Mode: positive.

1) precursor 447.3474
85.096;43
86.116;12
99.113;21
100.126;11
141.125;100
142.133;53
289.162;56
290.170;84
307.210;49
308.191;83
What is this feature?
Ion formula probably C28H47O4+. A better scan would help confirm this. Some main peaks are unassigned, so the spectrum may be mixed. It comes off at 886 s.

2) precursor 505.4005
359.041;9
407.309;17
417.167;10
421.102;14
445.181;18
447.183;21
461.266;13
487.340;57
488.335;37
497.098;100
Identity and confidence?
Ion formula probably C30H53N2O4+. A better scan would help confirm this. Some main peaks are unassigned, so the spectrum may be mixed. It comes off at 880 s.

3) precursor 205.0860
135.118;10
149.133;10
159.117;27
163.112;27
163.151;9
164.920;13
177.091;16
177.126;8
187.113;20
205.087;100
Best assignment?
Ion formula probably C12H13O3+. A better scan would help confirm this. It comes off at 877 s.

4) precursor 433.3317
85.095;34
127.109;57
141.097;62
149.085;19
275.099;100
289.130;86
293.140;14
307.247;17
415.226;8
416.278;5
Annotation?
Composition C27H45O4+; not identified further. A better scan would help confirm this. Some main peaks are unassigned, so the spectrum may be mixed. It comes off at 886 s.

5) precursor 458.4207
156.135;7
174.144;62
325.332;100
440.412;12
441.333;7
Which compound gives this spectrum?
Ion formula probably C27H56NO4+. It comes off at 871 s.

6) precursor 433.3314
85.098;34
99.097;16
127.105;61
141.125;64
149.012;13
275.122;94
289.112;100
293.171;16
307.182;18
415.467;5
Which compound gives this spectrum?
Composition C27H45O4+; not identified further. A better scan would help confirm this. Some main peaks are unassigned, so the spectrum may be mixed. It comes off at 876 s.

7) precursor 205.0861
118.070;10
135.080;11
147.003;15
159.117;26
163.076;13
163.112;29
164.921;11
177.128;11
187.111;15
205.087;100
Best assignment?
Ion formula probably C12H13O3+. A better scan would help confirm this. It comes off at 886 s.

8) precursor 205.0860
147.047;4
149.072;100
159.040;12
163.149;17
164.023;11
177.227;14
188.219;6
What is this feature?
Composition C12H13O3+; not identified further. A better scan would help confirm this. Some main peaks are unassigned, so the spectrum may be mixed. It comes off at 878 s.

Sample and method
Mass spectrometer: LTQ Velos ETD
Method: LC-MS/MS lipidomics, positive mode
Run type: pooled QC
Data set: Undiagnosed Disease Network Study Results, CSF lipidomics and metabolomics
